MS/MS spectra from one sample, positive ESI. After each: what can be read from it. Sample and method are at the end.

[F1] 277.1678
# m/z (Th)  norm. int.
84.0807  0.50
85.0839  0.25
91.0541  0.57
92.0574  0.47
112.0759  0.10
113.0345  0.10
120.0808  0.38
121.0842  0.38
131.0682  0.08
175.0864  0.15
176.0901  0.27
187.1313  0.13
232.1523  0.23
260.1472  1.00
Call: By mass alone: 120.0808 C8H10N+, 113.0345 C4H5N2O2+, 112.0759 C6H10NO+, 91.0541 C7H7+, 84.0807 C5H10N+. Possible markers: 120.0808 (phenylalanine immonium), 91.0541 (benzyl or tropylium), 84.0807 (lysine or pipecolate immonium). The spectrum may be mixed. tR 5.3 min. CE 50.

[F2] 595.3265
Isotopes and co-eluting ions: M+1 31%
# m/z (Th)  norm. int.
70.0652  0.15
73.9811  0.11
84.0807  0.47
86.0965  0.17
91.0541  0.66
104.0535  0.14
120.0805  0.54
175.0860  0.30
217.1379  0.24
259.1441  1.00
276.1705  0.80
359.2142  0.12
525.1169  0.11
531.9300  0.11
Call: By mass alone: 120.0805 C8H10N+, 91.0541 C7H7+, 86.0965 C5H12N+, 84.0807 C5H10N+, 70.0652 C4H8N+. Possible markers: 120.0805 (phenylalanine immonium), 91.0541 (benzyl or tropylium), 86.0965 (leucine or isoleucine immonium). tR 5.3 min. CE 50.

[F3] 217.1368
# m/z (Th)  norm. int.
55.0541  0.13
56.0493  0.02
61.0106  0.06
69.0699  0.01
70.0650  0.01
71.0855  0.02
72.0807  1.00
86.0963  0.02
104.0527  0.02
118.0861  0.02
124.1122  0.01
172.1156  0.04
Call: Best ion formula, uncertain: C10H21N2OS+. Possibly formed in the source. Estimated probability 0.78. The spectrum may be mixed. tR 5.3 min. CE 50.
Peak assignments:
72.0807 = C4H10N+
61.0106 = C2H5S+
55.0541 = C4H7+

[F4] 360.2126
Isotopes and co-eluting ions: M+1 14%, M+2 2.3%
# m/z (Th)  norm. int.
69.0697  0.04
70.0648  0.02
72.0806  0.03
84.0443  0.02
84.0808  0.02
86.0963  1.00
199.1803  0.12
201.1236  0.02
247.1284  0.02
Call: Ion C16H30N3O6+, likely [M+H]+ of C16H29N3O6; structure open. Estimated probability 0.98. tR 5.3 min. CE 50.
Candidates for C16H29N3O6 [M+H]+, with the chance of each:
Ile-Ile-Asp, CCC(C)C(N)C(=O)NC(C(=O)NC(CC(=O)O)C(=O)O)C(C)CC, p=11%
Ile-Leu-Asp, CCC(C)C(N)C(=O)NC(CC(C)C)C(=O)NC(CC(=O)O)C(=O)O, p=9%
Leu-Ile-Asp, CCC(C)C(NC(=O)C(N)CC(C)C)C(=O)NC(CC(=O)O)C(=O)O, p=8%
Leu-Leu-Asp, CC(C)CC(N)C(=O)NC(CC(C)C)C(=O)NC(CC(=O)O)C(=O)O, p=6%
other, p=66%
Peak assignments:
199.1803 = C11H23N2O+
86.0963 = C5H12N+
69.0697 = C5H9+

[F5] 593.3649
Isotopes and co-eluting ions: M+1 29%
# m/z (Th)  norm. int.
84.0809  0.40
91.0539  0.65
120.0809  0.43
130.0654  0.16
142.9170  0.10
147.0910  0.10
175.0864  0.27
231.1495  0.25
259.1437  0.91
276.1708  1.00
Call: By mass alone: 130.0654 C9H8N+, 120.0809 C8H10N+, 91.0539 C7H7+, 84.0809 C5H10N+. Possible markers: 130.0654 (indole methylene), 120.0809 (phenylalanine immonium), 91.0539 (benzyl or tropylium). tR 5.3 min. CE 50.

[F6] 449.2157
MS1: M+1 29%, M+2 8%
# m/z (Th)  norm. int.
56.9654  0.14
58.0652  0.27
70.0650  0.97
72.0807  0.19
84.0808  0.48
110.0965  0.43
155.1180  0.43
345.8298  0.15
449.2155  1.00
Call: [M+K]+ of C20H34N4O5; probably CC(C)C(N)C(=O)NC(C(=O)N1CCCC1C(=O)N1CCCC1C(=O)O)C(C)C or a near isomer. Likely class: Polypeptides. This ion alone may not settle the call. Estimated probability 0.71. tR 5.3 min. CE 50.
Peak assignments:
449.2155 = C20H34KN4O5+ precursor
155.1180 = C8H15N2O+
110.0965 = C7H12N+
84.0808 = C5H10N+
72.0807 = C4H10N+
70.0650 = C4H8N+
58.0652 = C3H8N+

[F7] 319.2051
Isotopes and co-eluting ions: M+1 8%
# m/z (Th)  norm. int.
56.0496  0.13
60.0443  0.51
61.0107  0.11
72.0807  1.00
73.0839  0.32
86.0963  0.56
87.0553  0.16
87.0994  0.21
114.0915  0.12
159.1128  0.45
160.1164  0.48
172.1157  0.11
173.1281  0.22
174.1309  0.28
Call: Ion C14H28N3O5+, likely [M+H]+ of C14H27N3O5; structure open. What was isolated is the M+1 isotope of that ion. Estimated probability 0.90. tR 5.3 min. CE 50.

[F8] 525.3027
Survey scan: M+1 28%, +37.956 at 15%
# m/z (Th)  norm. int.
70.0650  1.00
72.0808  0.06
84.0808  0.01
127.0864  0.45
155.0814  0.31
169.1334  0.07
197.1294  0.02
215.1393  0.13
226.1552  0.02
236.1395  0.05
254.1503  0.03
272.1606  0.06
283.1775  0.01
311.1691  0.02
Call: Best ion formula, uncertain: C24H41N6O7+. Estimated probability 0.72. tR 5.3 min. CE 50.
Peak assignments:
272.1606 = C12H22N3O4+
236.1395 = C12H18N3O2+
215.1393 = C10H19N2O3+
169.1334 = C9H17N2O+
155.0814 = C7H11N2O2+
127.0864 = C6H11N2O+
72.0808 = C4H10N+
70.0650 = C4H8N+

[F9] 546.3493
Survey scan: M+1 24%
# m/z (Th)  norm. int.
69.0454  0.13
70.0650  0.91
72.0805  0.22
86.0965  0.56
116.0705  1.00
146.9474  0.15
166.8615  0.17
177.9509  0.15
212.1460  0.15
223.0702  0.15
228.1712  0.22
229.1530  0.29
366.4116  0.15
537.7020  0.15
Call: By mass alone: 116.0705 C5H10NO2+, 86.0965 C5H12N+, 72.0805 C4H10N+, 70.0650 C4H8N+. Possible markers: 86.0965 (leucine or isoleucine immonium), 70.0650 (proline immonium). tR 5.3 min. CE 50.

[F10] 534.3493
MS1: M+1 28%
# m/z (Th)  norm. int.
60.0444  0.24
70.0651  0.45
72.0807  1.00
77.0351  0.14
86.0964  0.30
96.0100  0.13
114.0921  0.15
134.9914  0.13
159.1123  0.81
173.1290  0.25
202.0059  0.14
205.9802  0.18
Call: By mass alone: 159.1123 C7H15N2O2+, 86.0964 C5H12N+, 72.0807 C4H10N+, 70.0651 C4H8N+, 60.0444 C2H6NO+. Possible markers: 86.0964 (leucine or isoleucine immonium), 70.0651 (proline immonium). tR 5.3 min. CE 50.

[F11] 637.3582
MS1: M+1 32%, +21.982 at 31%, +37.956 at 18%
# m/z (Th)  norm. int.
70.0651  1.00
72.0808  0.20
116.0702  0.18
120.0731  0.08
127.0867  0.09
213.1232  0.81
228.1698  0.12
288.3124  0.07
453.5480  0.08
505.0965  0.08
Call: By mass alone: 127.0867 C6H11N2O+, 116.0702 C5H10NO2+, 72.0808 C4H10N+, 70.0651 C4H8N+. Possible markers: 70.0651 (proline immonium). tR 5.3 min. CE 50.

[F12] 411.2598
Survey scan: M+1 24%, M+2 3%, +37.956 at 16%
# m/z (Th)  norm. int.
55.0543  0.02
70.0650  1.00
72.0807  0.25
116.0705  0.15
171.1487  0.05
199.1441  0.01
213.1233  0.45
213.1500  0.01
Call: Tentatively CC(C)C(N)C(=O)NC(C(=O)N1CCCC1C(=O)N1CCCC1C(=O)O)C(C)C or a related isomer (C20H34N4O5, [M+H]+). Likely class: Polypeptides. Estimated probability 0.56. tR 5.3 min. CE 50.
Candidates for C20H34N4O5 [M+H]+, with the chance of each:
CC(C)C(N)C(=O)NC(C(=O)N1CCCC1C(=O)N1CCCC1C(=O)O)C(C)C, p=56%
other, p=44%
Peak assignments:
213.1233 = C10H17N2O3+
171.1487 = C9H19N2O+
116.0705 = C5H10NO2+
72.0807 = C4H10N+
70.0650 = C4H8N+

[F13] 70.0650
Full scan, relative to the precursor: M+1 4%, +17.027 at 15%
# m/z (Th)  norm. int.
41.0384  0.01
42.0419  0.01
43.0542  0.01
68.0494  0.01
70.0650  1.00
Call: The ion is C4H8N+. Possibly formed in the source. Estimated probability 0.99. tR 5.3 min. CE 50.
Peak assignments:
70.0650 = C4H8N+ precursor
43.0542 = C3H7+ loss of HCN
41.0384 = C3H5+ loss of CH3N

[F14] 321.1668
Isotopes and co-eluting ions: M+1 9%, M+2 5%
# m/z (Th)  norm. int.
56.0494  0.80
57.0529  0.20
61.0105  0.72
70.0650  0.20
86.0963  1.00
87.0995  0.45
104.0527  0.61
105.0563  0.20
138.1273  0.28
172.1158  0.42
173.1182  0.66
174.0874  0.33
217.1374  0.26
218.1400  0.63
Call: Ion C13H26N3O4S+, likely [M+H]+ of C13H25N3O4S; structure open. Likely class: Carboxylic acids and derivatives. What was isolated is the M+1 isotope of that ion. Estimated probability 0.93. tR 5.3 min. CE 50.

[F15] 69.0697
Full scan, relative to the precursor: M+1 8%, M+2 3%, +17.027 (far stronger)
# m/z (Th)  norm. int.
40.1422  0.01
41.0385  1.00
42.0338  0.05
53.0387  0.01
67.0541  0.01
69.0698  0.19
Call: The ion is C5H9+. Estimated probability 0.92. tR 5.3 min. CE 50.
Candidates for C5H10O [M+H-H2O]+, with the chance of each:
2-methyl-3-buten-2-ol, C=CC(C)(C)O, p=16%
1-methylcyclobutan-1-ol, CC1(O)CCC1, p=3%
other, p=81%
Peak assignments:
69.0698 = C5H9+ precursor
41.0385 = C3H5+ loss of C2H4

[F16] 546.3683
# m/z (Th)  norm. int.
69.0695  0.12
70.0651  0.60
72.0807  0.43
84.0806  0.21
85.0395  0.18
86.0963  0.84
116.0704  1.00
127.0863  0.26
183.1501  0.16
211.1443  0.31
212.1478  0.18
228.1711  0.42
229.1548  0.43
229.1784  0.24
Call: By mass alone: 127.0863 C6H11N2O+, 116.0704 C5H10NO2+, 86.0963 C5H12N+, 85.0395 C3H5N2O+, 84.0806 C5H10N+, 72.0807 C4H10N+, 70.0651 C4H8N+, 69.0695 C5H9+. Possible markers: 86.0963 (leucine or isoleucine immonium), 84.0806 (lysine or pipecolate immonium), 70.0651 (proline immonium). Ranked ion formulas (unconfirmed): C34H48N3O3+ (score 0.41, explains 81%). The spectrum may be mixed. tR 5.4 min. CE 50.

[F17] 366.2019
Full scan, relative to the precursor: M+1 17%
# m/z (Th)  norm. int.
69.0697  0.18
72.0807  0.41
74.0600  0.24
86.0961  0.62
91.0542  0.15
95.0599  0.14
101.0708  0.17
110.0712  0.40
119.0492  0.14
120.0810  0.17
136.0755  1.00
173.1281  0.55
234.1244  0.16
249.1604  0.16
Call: Tentatively Thr-Val-Phe, CC(C)C(NC(=O)C(N)C(C)O)C(=O)NC(Cc1ccccc1)C(=O)O or a related isomer (C18H27N3O5, [M+H]+). Estimated probability 0.52. tR 5.4 min. CE 50.
Candidates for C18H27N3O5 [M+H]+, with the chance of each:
Thr-Val-Phe, CC(C)C(NC(=O)C(N)C(C)O)C(=O)NC(Cc1ccccc1)C(=O)O, p=21%
other, p=79%
Peak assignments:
249.1604 = C14H21N2O2+
173.1281 = C8H17N2O2+
136.0755 = C8H10NO+
120.0810 = C8H10N+
119.0492 = C8H7O+
110.0712 = C5H8N3+
101.0708 = C4H9N2O+
95.0599 = C5H7N2+
91.0542 = C7H7+
86.0961 = C5H12N+
74.0600 = C3H8NO+
72.0807 = C4H10N+
69.0697 = C5H9+

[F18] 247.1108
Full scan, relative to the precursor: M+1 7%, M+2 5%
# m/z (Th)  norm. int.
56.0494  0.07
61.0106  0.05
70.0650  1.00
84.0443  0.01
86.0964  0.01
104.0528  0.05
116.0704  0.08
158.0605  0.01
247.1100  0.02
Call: [M+H]+ of C10H18N2O3S; probably Methionylproline, CSCCC(N)C(=O)N1CCCC1C(=O)O or a near isomer. Estimated probability 0.73. tR 5.4 min. CE 50.
Candidates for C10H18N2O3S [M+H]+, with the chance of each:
Methionylproline, CSCCC(N)C(=O)N1CCCC1C(=O)O, p=73%
Prolyl-Methionine, CSCCC(NC(=O)C1CCCN1)C(=O)O, p=4%
other, p=23%
Peak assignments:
247.1100 = C10H19N2O3S+ precursor
116.0704 = C5H10NO2+
104.0528 = C4H10NS+
70.0650 = C4H8N+
61.0106 = C2H5S+
56.0494 = C3H6N+

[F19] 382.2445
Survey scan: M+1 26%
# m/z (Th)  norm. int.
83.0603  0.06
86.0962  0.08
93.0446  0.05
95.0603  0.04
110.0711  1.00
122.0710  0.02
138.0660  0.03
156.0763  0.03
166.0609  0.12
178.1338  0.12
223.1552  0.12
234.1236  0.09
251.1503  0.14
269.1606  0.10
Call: Tentatively CCC(C)C(N)C(=O)NC(Cc1cnc[nH]1)C(=O)NC(CC(C)C)C(=O)O or a related isomer (C18H31N5O4, [M+H]+). Likely class: Polypeptides. Estimated probability 0.53. tR 5.4 min. CE 50.
Candidates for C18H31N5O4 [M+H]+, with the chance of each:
CC(C)CC(N)C(=O)NC(Cc1cnc[nH]1)C(=O)NC(CC(C)C)C(=O)O, p=15%
CCC(C)C(NC(=O)C(Cc1cnc[nH]1)NC(=O)C(N)CC(C)C)C(=O)O, p=9%
CCC(C)C(N)C(=O)NC(Cc1cnc[nH]1)C(=O)NC(CC(C)C)C(=O)O, p=5%
CCC(C)C(N)C(=O)NC(Cc1cnc[nH]1)C(=O)NC(C(=O)O)C(C)CC, p=4%
other, p=67%
Peak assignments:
269.1606 = C12H21N4O3+
251.1503 = C12H19N4O2+
234.1236 = C12H16N3O2+
223.1552 = C11H19N4O+
178.1338 = C10H16N3+
166.0609 = C7H8N3O2+
110.0711 = C5H8N3+
95.0603 = C5H7N2+
93.0446 = C5H5N2+
86.0962 = C5H12N+
83.0603 = C4H7N2+

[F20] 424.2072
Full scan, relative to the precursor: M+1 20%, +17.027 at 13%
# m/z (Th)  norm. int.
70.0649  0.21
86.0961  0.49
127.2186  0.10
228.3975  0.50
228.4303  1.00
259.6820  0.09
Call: Best ion formula, uncertain: C20H30N3O7+. Much of the strong signal is not assigned to this ion. tR 5.4 min. CE 50.

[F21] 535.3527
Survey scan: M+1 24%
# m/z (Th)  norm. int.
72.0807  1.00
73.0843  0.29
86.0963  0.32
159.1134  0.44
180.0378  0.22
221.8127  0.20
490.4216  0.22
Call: By mass alone: 86.0963 C5H12N+, 72.0807 C4H10N+. Possible markers: 86.0963 (leucine or isoleucine immonium). tR 5.4 min. CE 50.

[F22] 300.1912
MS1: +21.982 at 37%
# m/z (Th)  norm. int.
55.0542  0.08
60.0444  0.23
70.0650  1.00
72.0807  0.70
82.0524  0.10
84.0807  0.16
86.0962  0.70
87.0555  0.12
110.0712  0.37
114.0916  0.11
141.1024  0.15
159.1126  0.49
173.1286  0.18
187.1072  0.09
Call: Best ion formula, uncertain: C14H26N3O4+. Estimated probability 0.79. tR 5.4 min. CE 50.
Peak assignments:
187.1072 = C8H15N2O3+
173.1286 = C8H17N2O2+
159.1126 = C7H15N2O2+
141.1024 = C7H13N2O+
114.0916 = C6H12NO+
110.0712 = C5H8N3+
87.0555 = C3H7N2O+
86.0962 = C5H12N+
84.0807 = C5H10N+
72.0807 = C4H10N+
70.0650 = C4H8N+
60.0444 = C2H6NO+
55.0542 = C4H7+

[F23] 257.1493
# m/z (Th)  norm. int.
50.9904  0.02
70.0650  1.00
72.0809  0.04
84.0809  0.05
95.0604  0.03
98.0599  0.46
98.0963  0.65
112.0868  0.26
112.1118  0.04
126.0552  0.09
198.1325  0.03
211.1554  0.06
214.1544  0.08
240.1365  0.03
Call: Ion C12H21N2O4+, likely [M+H]+ of C12H20N2O4; structure open. Likely class: Carboxylic acids and derivatives. Estimated probability 0.77. The spectrum may be mixed. tR 5.4 min. CE 50.
Candidates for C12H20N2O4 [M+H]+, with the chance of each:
CCC(C)C(NC(=O)C1CCCN1C=O)C(=O)O (in silico), p=8%
CC(C)CC(NC(=O)C1CCCN1C=O)C(=O)O (in silico), p=7%
other, p=85%
Peak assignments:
126.0552 = C6H8NO2+
98.0963 = C6H12N+
98.0599 = C5H8NO+
84.0809 = C5H10N+
72.0809 = C4H10N+
70.0650 = C4H8N+

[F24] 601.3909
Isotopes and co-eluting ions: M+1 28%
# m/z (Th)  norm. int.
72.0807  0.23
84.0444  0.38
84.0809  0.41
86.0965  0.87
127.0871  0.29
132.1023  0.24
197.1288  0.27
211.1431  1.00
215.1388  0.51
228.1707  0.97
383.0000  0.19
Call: By mass alone: 86.0965 C5H12N+, 84.0809 C5H10N+, 84.0444 C4H6NO+, 72.0807 C4H10N+. Possible markers: 86.0965 (leucine or isoleucine immonium), 84.0809 (lysine or pipecolate immonium), 84.0444 (glutamate or glutamine fragment). tR 5.4 min. CE 50.

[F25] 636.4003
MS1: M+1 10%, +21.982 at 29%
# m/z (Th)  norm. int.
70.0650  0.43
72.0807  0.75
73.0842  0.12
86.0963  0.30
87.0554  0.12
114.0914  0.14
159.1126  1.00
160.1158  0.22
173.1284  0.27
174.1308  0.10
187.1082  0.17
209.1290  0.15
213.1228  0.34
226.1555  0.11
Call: By mass alone: 173.1284 C8H17N2O2+, 159.1126 C7H15N2O2+, 114.0914 C6H12NO+, 87.0554 C3H7N2O+, 86.0963 C5H12N+, 72.0807 C4H10N+, 70.0650 C4H8N+. Possible markers: 86.0963 (leucine or isoleucine immonium), 70.0650 (proline immonium). Ranked ion formulas (unconfirmed): C37H54N3O6+ (score 0.21, explains 64%). tR 5.4 min. CE 50.

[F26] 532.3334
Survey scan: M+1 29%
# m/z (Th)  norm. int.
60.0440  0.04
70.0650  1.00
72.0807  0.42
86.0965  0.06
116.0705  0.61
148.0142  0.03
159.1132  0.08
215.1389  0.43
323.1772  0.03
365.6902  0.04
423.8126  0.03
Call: By mass alone: 116.0705 C5H10NO2+, 86.0965 C5H12N+, 72.0807 C4H10N+, 70.0650 C4H8N+. Possible markers: 70.0650 (proline immonium). tR 5.4 min. CE 50.

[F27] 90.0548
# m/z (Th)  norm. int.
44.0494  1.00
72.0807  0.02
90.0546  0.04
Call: The ion is C3H8NO2+. Likely class: Carboxylic acids and derivatives. Possibly formed in the source. Estimated probability 1.00. tR 5.4 min. CE 50.
Peak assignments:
90.0546 = C3H8NO2+ precursor
44.0494 = C2H6N+ loss of CH2O2

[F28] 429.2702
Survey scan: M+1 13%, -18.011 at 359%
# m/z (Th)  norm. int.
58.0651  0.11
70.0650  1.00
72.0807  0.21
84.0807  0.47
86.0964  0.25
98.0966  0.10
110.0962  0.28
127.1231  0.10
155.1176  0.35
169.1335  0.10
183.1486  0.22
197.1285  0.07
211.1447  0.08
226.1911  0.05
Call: Ion C20H37N4O6+, likely [M+H]+ of C20H36N4O6; structure open. Likely class: Polypeptides. A better scan would help confirm this. Estimated probability 0.89. tR 5.4 min. CE 50.
Peak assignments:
226.1911 = C12H24N3O+
211.1447 = C11H19N2O2+
197.1285 = C10H17N2O2+
183.1486 = C10H19N2O+
169.1335 = C9H17N2O+
155.1176 = C8H15N2O+
127.1231 = C7H15N2+
110.0962 = C7H12N+
98.0966 = C6H12N+
86.0964 = C5H12N+
84.0807 = C5H10N+
72.0807 = C4H10N+
70.0650 = C4H8N+
58.0651 = C3H8N+

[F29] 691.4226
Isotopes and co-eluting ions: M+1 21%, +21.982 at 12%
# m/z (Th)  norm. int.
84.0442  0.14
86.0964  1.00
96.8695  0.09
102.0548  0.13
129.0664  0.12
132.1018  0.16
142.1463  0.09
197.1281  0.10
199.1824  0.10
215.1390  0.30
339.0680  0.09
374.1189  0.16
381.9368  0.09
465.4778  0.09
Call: By mass alone: 132.1018 C6H14NO2+, 102.0548 C4H8NO2+, 86.0964 C5H12N+, 84.0442 C4H6NO+. Possible markers: 86.0964 (leucine or isoleucine immonium). tR 5.4 min. CE 50.

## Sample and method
Acquired on: Thermo Orbitrap Exploris 240
Run type: pooled QC
Sample metadata: material: Bacterial cells
Title: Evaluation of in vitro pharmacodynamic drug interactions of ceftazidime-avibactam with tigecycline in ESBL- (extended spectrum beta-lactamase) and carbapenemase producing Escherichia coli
